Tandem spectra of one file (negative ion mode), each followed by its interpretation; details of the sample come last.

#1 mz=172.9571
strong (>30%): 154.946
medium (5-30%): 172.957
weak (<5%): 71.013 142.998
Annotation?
Likely inorganic or metal-containing ion. Confidence 0.80. Eluted at 7.1 min. CE 30.

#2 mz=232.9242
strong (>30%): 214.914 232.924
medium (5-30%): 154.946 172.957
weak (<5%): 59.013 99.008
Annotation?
Likely inorganic or metal-containing ion. Confidence 0.80. Eluted at 7.1 min. CE 30.

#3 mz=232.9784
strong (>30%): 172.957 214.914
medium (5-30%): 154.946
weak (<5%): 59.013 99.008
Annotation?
Likely inorganic or metal-containing ion. Confidence 0.80. The spectrum may be mixed. Eluted at 7.1 min. CE 30.

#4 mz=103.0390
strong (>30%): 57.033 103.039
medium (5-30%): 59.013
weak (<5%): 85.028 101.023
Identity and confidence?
Neutral losses: CH2O2 to 57.033. Eluted at 7.1 min. CE 30.

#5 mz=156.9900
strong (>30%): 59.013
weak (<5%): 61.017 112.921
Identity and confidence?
Neutral losses: H3PO4 to 59.013. The spectrum may be mixed. Eluted at 7.1 min. CE 30.

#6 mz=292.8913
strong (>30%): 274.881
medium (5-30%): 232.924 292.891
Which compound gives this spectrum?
Likely inorganic or metal-containing ion. A better scan would help confirm this. Confidence 0.78. Eluted at 7.1 min. CE 30.

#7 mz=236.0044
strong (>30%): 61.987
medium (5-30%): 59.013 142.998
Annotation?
Candidate ion formulas, none certain: C6H6NO9-, score 0.63; C7H10NO4S2-, score 0.37. Assuming C6H6NO9-: main product ions: 142.998 C5H3O5-, 59.013 C2H3O2-. Eluted at 7.1 min. CE 30.

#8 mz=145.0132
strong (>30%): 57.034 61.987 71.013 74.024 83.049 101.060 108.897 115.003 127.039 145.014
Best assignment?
Ion formula probably C5H5O5-. The spectrum may be mixed. Eluted at 7.1 min. CE 30.

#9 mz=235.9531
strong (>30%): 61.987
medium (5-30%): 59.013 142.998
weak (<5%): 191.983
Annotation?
Likely inorganic or metal-containing ion. A better scan would help confirm this. Confidence 0.78. The spectrum may be mixed. Eluted at 7.2 min. CE 30.

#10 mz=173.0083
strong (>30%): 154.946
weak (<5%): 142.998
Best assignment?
Ion formula C6H5O6-; adduct and structure open. A better scan would help confirm this. Some main peaks are unassigned, so the spectrum may be mixed. The spectrum may be mixed. Eluted at 7.2 min. CE 30.

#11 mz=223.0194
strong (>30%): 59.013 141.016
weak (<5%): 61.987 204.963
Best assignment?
Likely salt cluster ion: C6H9O6Na2-. Confidence 0.97. Eluted at 7.2 min. CE 30.

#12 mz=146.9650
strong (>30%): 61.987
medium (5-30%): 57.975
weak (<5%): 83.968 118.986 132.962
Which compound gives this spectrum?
Likely inorganic or metal-containing ion. Confidence 0.65. Eluted at 7.2 min. CE 30.

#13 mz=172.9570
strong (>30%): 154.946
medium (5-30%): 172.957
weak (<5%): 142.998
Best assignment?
Likely inorganic or metal-containing ion. Confidence 0.80. Eluted at 7.2 min. CE 30.

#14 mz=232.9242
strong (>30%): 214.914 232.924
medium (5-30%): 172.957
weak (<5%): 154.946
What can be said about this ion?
Likely inorganic or metal-containing ion. Confidence 0.80. Eluted at 7.2 min. CE 30.

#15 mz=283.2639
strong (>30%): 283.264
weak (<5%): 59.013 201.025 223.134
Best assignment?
Ion C18H35O2-, likely [M-H]- of C18H36O2; structure open. Eluted at 7.2 min. CE 30.

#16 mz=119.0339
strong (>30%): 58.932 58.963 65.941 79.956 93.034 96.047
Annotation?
Likely inorganic or metal-containing ion. A better scan would help confirm this. Confidence 0.78. Eluted at 7.2 min. CE 30.

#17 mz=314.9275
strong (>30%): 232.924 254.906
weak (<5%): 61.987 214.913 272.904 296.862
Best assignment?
Likely inorganic or metal-containing ion. Confidence 0.80. Eluted at 7.2 min. CE 30.

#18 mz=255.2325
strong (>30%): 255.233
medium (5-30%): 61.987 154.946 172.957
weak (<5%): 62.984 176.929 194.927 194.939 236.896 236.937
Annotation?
Ion formula probably C16H31O2-. A better scan would help confirm this. Eluted at 7.2 min. CE 30.

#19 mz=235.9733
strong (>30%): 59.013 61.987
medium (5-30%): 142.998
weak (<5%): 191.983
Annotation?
Likely salt cluster ion: C4H8NO6PK-. Confidence 0.97. The spectrum may be mixed. Eluted at 7.2 min. CE 30.

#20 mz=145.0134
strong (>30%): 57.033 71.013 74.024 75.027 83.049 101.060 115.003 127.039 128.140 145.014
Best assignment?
Ion formula probably C5H5O5-. A better scan would help confirm this. The spectrum may be mixed. Eluted at 7.2 min. CE 30.

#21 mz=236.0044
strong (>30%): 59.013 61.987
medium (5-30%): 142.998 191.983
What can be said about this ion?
Candidate ion formulas, none certain: C6H6NO9-, score 0.72; C7H10NO4S2-, score 0.27. Assuming C6H6NO9-: fragments: 142.998 C5H3O5-, 59.013 C2H3O2-. Eluted at 7.2 min. CE 30.

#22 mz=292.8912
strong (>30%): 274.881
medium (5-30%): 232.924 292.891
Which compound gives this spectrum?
Likely inorganic or metal-containing ion. A better scan would help confirm this. Confidence 0.78. Eluted at 7.2 min. CE 30.

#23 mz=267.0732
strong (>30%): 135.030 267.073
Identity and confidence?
[M-H]- of C10H12N4O5, probably Inosine, O=c1nc[nH]c2c1ncn2C1OC(CO)C(O)C1O. Confidence 0.74. Eluted at 7.2 min. CE 30.
Peak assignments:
135.030 = C5H3N4O- (piece *n1cnc2c(=O)nc[nH]c21)
267.073 = C10H11N4O5- precursor
Ranked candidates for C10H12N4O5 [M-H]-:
Inosine, O=c1nc[nH]c2c1ncn2C1OC(CO)C(O)C1O (74%)
Allopurinol riboside, OCC1OC(n2ncc3c(O)ncnc32)C(O)C1O (14%)
2-(hydroxymethyl)-5-(2-hydroxypurin-9-yl)oxolane-3,4-diol, O=c1nc2c(c[nH]1)ncn2C1OC(CO)C(O)C1O (3%)
other (9%)

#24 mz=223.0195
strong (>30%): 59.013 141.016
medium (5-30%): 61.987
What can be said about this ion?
Likely salt cluster ion: C6H9O6Na2-. Confidence 0.97. Eluted at 7.2 min. CE 30.

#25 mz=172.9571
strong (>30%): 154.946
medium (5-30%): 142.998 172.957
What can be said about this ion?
Likely inorganic or metal-containing ion. Confidence 0.80. Eluted at 7.2 min. CE 30.

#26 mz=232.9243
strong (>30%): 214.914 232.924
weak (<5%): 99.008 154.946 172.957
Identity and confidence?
Likely inorganic or metal-containing ion. Confidence 0.80. Eluted at 7.2 min. CE 30.

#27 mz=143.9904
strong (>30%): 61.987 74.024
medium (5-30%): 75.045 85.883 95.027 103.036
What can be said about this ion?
Unassigned. Eluted at 7.2 min. CE 30.

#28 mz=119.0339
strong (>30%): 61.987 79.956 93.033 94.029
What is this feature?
Likely inorganic or metal-containing ion. A better scan would help confirm this. Confidence 0.78. Eluted at 7.2 min. CE 30.

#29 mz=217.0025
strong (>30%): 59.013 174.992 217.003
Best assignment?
Ion C4H9O8S-, likely [M+HCOO]- of C3H8O6S; structure open. Class: Organic sulfuric acids and derivatives. This ion alone may not settle the call. Confidence 0.87. Eluted at 7.2 min. CE 30.
Peak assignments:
59.013 = C2H3O2-
217.003 = C4H9O8S- precursor

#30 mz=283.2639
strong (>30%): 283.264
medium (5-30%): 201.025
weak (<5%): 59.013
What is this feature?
Ion formula C18H35O2-; adduct and structure open. Eluted at 7.2 min. CE 30.

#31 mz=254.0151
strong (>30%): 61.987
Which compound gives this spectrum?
Ion formula probably C6H8NO10-. Confidence 0.51. Eluted at 7.2 min. CE 30.

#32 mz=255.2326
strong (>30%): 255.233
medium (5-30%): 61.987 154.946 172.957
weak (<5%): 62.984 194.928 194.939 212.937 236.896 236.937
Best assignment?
Ion formula C16H31O2-; adduct and structure open. A better scan would help confirm this. Eluted at 7.2 min. CE 30.

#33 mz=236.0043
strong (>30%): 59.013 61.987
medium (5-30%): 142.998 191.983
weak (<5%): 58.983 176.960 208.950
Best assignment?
Candidate ion formulas, none certain: C6H6NO9-, score 0.70; C7H10NO4S2-, score 0.29. Assuming C6H6NO9-: fragment formulas: 142.998 C5H3O5-, 59.013 C2H3O2-. Eluted at 7.3 min. CE 30.

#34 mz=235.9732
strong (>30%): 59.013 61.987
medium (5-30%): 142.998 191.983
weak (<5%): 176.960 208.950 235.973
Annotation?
Likely salt cluster ion: C4H8NO6PK-. Confidence 0.97. The spectrum may be mixed. Eluted at 7.3 min. CE 30.

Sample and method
Organism or sample type: Mus musculus
MS platform: Thermo Q Exactive HF-X Orbitrap
Study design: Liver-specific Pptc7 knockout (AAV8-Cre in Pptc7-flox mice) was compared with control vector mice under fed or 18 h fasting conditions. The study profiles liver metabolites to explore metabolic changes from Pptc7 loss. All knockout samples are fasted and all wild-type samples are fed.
This injection: method: HILIC negative mode; genotype: hepatic Pptc7 knockout; treatment: fasting 18 h; material: Liver; extract: acetonitrile/methanol/water 4/4/2
Data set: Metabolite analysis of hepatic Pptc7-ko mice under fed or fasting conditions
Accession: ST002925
